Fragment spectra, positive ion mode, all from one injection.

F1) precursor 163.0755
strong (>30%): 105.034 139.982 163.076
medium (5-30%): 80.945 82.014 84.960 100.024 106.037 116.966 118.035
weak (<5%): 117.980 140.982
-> Composition C10H11O2+; not identified further. RT 13 s.

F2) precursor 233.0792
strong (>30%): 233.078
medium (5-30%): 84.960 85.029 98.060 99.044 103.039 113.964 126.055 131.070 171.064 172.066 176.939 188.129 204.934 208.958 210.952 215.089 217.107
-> Small ions: 103.039 C4H7O3+, 85.029 C4H5O2+. RT 26 s.

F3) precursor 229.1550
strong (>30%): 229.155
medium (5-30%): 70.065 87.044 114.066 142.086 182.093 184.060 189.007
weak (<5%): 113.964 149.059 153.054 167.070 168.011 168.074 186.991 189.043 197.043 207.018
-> Best ion formula, uncertain: C11H21N2O3+. This scan alone may not settle the call. RT 28 s.

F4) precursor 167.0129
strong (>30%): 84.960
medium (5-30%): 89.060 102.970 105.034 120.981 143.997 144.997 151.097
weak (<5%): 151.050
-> Reads as inorganic or metal-containing ion. (p = 0.80). RT 29 s.

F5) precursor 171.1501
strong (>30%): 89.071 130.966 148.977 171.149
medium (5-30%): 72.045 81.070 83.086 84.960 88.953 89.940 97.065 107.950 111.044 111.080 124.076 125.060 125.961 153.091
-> Best ion formula, uncertain: C9H19N2O+. Much of the strong signal is not assigned to this ion. RT 37 s.

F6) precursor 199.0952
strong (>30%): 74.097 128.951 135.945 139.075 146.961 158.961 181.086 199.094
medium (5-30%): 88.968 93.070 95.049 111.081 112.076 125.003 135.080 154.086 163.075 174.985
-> Losses from the precursor: H2O to 181.086, 2 H2O to 163.075, C2H4O2 to 139.075, CH2O2 + H2O to 135.080. Small ions: 93.070 C7H9+. RT 40 s.

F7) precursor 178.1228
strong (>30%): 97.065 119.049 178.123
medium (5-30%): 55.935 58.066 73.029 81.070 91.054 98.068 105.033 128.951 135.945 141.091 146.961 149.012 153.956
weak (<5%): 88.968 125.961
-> [M]+ of C11H16NO; best candidate, uncertain: trimethyl(phenacyl)azanium, C[N+](C)(C)CC(=O)c1ccccc1. (p = 0.66). RT 41 s.
Assigned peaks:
m/z 58.066 C3H8N+ loss of C8H8O
m/z 81.070 C6H9+ loss of C5H7NO
m/z 91.054 C7H7+ loss of C4H9NO
m/z 97.065 C6H9O+ loss of C5H7N
m/z 105.033 C7H5O+ loss of C4H11N
m/z 119.049 C8H7O+ loss of C3H9N
m/z 178.123 precursor
Ranked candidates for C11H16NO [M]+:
trimethyl(phenacyl)azanium, C[N+](C)(C)CC(=O)c1ccccc1: 66%
not listed: 34%

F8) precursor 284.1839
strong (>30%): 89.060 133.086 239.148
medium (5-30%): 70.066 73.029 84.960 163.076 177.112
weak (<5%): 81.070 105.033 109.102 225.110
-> Small ions: 89.060 C4H9O2+, 73.029 C3H5O2+, 70.066 C4H8N+. Possible markers: 89.060 (polyethylene glycol unit). RT 42 s.

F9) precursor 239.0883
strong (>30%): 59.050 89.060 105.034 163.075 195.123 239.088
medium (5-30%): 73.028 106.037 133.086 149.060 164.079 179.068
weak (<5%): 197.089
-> Best ion formula, uncertain: C10H16NaO5+. This scan alone may not settle the call. (p = 0.66). RT 42 s.
Assigned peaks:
m/z 59.050 C3H7O+ loss of C7H9NaO4
m/z 73.028 C3H5O2+ loss of C7H11NaO3
m/z 89.060 C4H9O2+ loss of C6H7NaO3
m/z 105.034 C7H5O+ loss of C3H11NaO4
m/z 133.086 C6H13O3+ loss of C4H3NaO2
m/z 149.060 C9H9O2+ loss of CH7NaO3
m/z 163.075 C10H11O2+ loss of H5NaO3
m/z 179.068 C8H12NaO3+ loss of C2H4O2
m/z 239.088 precursor

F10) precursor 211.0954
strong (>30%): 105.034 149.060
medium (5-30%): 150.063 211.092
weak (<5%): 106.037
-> [M+H]+ of C11H14O4; a weak lead is 2-(2-Hydroxyethoxy)ethyl benzoate, O=C(OCCOCCO)c1ccccc1 or something close to it. (p = 0.52). RT 43 s.
Assigned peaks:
m/z 105.034 C7H5O+ loss of C4H10O3
m/z 149.060 C9H9O2+ loss of C2H6O2
Ranked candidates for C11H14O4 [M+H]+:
2-(2-Hydroxyethoxy)ethyl benzoate, O=C(OCCOCCO)c1ccccc1: 44%
not listed: 56%

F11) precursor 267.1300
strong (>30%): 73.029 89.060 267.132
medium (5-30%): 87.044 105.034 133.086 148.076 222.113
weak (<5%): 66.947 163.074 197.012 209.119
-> Best ion formula, uncertain: C11H20N2NaO4+. Another ion of the same compound would help confirm this. (p = 0.59). RT 44 s.
Assigned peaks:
m/z 73.029 C3H5O2+ loss of C8H15N2NaO2
m/z 87.044 C4H7O2+ loss of C7H13N2NaO2
m/z 89.060 C4H9O2+ loss of C7H11N2NaO2
m/z 105.034 C7H5O+ loss of C4H15N2NaO3
m/z 133.086 C6H13O3+ loss of C5H7N2NaO
m/z 148.076 C9H10NO+ loss of C2H10NNaO3
m/z 267.132 precursor

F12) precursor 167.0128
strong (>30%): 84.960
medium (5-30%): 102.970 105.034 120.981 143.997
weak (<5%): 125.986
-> Reads as inorganic or metal-containing ion. (p = 0.80). RT 44 s.

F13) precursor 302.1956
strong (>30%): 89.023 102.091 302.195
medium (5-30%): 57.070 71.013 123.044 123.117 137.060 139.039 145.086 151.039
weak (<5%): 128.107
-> Best ion formula, uncertain: C15H28NO5+. This scan alone may not settle the call. (p = 0.87). RT 44 s.
Assigned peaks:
m/z 57.070 C4H9+
m/z 71.013 C3H3O2+
m/z 89.023 C3H5O3+
m/z 102.091 C5H12NO+
m/z 123.044 C7H7O2+ loss of C8H21NO3
m/z 123.117 C9H15+ loss of C6H13NO5
m/z 128.107 C7H14NO+ loss of C8H14O4
m/z 137.060 C8H9O2+ loss of C7H19NO3
m/z 139.039 C7H7O3+ loss of C8H21NO2
m/z 145.086 C7H13O3+ loss of C8H15NO2
m/z 151.039 C8H7O3+ loss of C7H21NO2
m/z 302.195 precursor

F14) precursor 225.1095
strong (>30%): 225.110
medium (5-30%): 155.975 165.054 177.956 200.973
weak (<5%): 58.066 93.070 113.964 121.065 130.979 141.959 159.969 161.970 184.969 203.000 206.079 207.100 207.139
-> Ion C10H18NaO4+, likely [M+Na]+ of C10H18O4; structure open. RT 45 s.

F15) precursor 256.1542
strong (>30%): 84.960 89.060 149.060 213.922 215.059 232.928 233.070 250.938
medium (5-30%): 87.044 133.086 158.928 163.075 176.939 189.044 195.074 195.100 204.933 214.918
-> Best ion formula, uncertain: C13H22NO4+. This scan alone may not settle the call. Much of the strong signal is not assigned to this ion. RT 45 s.

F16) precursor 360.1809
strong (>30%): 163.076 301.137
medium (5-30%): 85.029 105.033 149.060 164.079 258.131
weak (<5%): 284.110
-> [M+NH4]+ of C20H22O5; a weak lead is Di(propylene glycol) dibenzoate, CC(COCC(C)OC(=O)c1ccccc1)OC(=O)c1ccccc1 or something close to it. (p = 0.66). RT 45 s.
Assigned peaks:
m/z 85.029 C4H5O2+
m/z 105.033 C7H5O+
m/z 149.060 C9H9O2+
m/z 163.076 C10H11O2+ loss of C10H15NO3
Ranked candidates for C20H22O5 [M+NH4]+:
Di(propylene glycol) dibenzoate, CC(COCC(C)OC(=O)c1ccccc1)OC(=O)c1ccccc1: 37%
2-(2-benzoyloxypropoxy)propyl benzoate, CC(COC(=O)c1ccccc1)OCC(C)OC(=O)c1ccccc1: 18%
3-(3-benzoyloxypropoxy)propyl benzoate, O=C(OCCCOCCCOC(=O)c1ccccc1)c1ccccc1: 17%
2-(1-benzoyloxypropan-2-yloxy)propyl benzoate, CC(COC(=O)c1ccccc1)OC(C)COC(=O)c1ccccc1: 8%
not listed: 20%

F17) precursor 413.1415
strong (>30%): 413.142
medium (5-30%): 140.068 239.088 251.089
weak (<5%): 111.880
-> Best ion formula, uncertain: C18H22N4NaO6+. (p = 0.54). RT 46 s.
Assigned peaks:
m/z 140.068 C5H11NNaO2+
m/z 239.088 C10H16NaO5+ loss of C8H6N4O
m/z 413.142 precursor

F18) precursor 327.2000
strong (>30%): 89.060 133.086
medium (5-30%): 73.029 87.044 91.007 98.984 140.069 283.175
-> [M+H]+ of C14H30O8; best candidate, uncertain: heptaethylene glycol, OCCOCCOCCOCCOCCOCCOCCO. Class: Organooxygen compounds. (p = 0.58). RT 47 s.
Assigned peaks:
m/z 73.029 C3H5O2+
m/z 87.044 C4H7O2+
m/z 89.060 C4H9O2+
m/z 133.086 C6H13O3+ loss of C8H18O5
m/z 283.175 C12H27O7+ loss of C2H4O
Ranked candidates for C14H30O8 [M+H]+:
heptaethylene glycol, OCCOCCOCCOCCOCCOCCOCCO: 58%
not listed: 42%

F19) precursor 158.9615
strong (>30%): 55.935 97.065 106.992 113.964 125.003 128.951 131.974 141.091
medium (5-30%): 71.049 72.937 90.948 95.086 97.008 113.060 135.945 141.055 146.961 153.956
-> Reads as iron adduct ion (FeC3H5NO3+). (p = 0.97). RT 47 s.

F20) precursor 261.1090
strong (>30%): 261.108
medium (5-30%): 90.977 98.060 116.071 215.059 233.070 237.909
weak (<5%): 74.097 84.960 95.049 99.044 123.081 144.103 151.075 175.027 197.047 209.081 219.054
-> Reads as inorganic or metal-containing ion. This scan alone may not settle the call. (p = 0.76). RT 48 s.

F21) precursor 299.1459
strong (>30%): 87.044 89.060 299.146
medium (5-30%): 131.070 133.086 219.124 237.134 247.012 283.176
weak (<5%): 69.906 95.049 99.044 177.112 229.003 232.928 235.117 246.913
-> Best ion formula, uncertain: C13H24NaO6+. This scan alone may not settle the call. (p = 0.77). RT 48 s.
Assigned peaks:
m/z 87.044 C4H7O2+
m/z 89.060 C4H9O2+
m/z 95.049 C6H7O+
m/z 99.044 C5H7O2+
m/z 131.070 C6H11O3+ loss of C7H13NaO3
m/z 133.086 C6H13O3+ loss of C7H11NaO3
m/z 177.112 C8H17O4+ loss of C5H7NaO2
m/z 219.124 C10H19O5+ loss of C3H5NaO
m/z 235.117 C10H19O6+ loss of C3H5Na
m/z 237.134 C10H21O6+ loss of C3H3Na
m/z 299.146 precursor

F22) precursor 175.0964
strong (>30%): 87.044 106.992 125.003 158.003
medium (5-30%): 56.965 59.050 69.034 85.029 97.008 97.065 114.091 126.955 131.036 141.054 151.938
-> Ion C8H15O4+, likely [M+H]+ of C8H14O4; structure open. Much of the strong signal is not assigned to this ion. RT 51 s.

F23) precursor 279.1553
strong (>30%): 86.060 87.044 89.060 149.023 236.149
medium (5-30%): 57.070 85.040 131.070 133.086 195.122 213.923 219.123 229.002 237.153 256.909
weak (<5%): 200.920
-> Losses from the precursor: HNCO to 236.149. Small ions: 89.060 C4H9O2+, 87.044 C4H7O2+, 86.060 C4H8NO+, 85.040 C3H5N2O+, 57.070 C4H9+. Possible markers: 89.060 (polyethylene glycol unit). Candidate ion formulas, none certain: C11H23N2O6+, score 0.21. RT 51 s.

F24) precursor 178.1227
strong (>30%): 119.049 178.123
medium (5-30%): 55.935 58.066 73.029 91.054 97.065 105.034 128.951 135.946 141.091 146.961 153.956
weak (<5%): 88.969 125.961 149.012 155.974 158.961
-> Ion C11H16NO+, likely [M]+ of C11H16NO; structure open. (p = 0.81). RT 51 s.
Assigned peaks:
m/z 58.066 C3H8N+ loss of C8H8O
m/z 91.054 C7H7+ loss of C4H9NO
m/z 97.065 C6H9O+ loss of C5H7N
m/z 105.034 C7H5O+ loss of C4H11N
m/z 119.049 C8H7O+ loss of C3H9N
m/z 178.123 precursor
Ranked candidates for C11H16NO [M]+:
trimethyl(phenacyl)azanium, C[N+](C)(C)CC(=O)c1ccccc1: 51%
not listed: 49%

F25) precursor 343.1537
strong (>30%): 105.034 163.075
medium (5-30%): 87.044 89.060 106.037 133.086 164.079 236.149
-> [M+H]+ of C20H22O5; best candidate, uncertain: Di(propylene glycol) dibenzoate, CC(COCC(C)OC(=O)c1ccccc1)OC(=O)c1ccccc1. Class: Benzene and substituted derivatives. (p = 0.60). RT 52 s.
Assigned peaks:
m/z 87.044 C4H7O2+
m/z 105.034 C7H5O+
m/z 163.075 C10H11O2+ loss of C10H12O3
Ranked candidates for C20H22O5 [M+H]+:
Di(propylene glycol) dibenzoate, CC(COCC(C)OC(=O)c1ccccc1)OC(=O)c1ccccc1: 60%
2-(2-benzoyloxypropoxy)propyl benzoate, CC(COC(=O)c1ccccc1)OCC(C)OC(=O)c1ccccc1: 11%
3-(3-benzoyloxypropoxy)propyl benzoate, O=C(OCCCOCCCOC(=O)c1ccccc1)c1ccccc1: 10%
2-(1-benzoyloxypropan-2-yloxy)propyl benzoate, CC(COC(=O)c1ccccc1)OC(C)COC(=O)c1ccccc1: 9%
not listed: 10%

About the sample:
Organism: Homo sapiens
Instrument: Q Exactive
This injection: method: C18 reverse phase, positive ESI, Q Exactive; extract: ethanol-water (9:1); time: day 7; material: oral cavity swab
Accession: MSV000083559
